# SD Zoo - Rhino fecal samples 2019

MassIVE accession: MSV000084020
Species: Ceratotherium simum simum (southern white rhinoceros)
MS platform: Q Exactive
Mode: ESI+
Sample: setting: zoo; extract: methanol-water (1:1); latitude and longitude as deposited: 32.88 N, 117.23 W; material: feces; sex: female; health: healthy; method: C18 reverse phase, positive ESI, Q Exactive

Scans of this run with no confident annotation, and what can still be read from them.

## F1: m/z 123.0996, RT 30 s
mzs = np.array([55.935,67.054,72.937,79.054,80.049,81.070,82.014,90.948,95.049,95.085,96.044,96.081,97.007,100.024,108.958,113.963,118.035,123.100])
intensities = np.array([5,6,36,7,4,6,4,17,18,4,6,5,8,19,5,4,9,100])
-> Unknown.

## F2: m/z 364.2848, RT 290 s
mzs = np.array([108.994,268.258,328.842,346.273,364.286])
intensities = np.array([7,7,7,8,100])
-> Best ion formula, uncertain: C22H38NO3+.

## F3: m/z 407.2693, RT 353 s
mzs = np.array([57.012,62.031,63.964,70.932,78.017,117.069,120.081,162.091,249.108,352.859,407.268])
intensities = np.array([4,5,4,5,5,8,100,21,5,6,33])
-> Best ion formula, uncertain: C26H35N2O2+.
Fragment ions: 117.069 = C9H9+; 120.081 = C8H10N+; 162.091 = C10H12NO+; 407.268 = precursor
Chance of each structure for C26H34N2O2 [M+H]+: Cc1ccc(N(C(=O)CCNCc2ccccc2)C2CCOC3(CCCC3)C2)cc1, p=0.17; CCC(C)=C(NC(OC)c1ccc2c(c1)CCN2)c1ccc(OC2CCCC2)cc1, p=0.05; CC(=O)Nc1c(C)cc(C2(c3cc(C)c(NC(C)=O)c(C)c3)CCCCC2)cc1C, p=0.03; not listed, p=0.75

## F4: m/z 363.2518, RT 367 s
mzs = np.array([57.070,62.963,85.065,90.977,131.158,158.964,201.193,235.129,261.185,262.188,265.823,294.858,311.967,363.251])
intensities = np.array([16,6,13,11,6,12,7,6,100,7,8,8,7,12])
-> Fragments with one fitting formula: 85.065 C5H9O+, 57.070 C4H9+. Tentative formulas, best first: C22H35O4+, score 0.27.
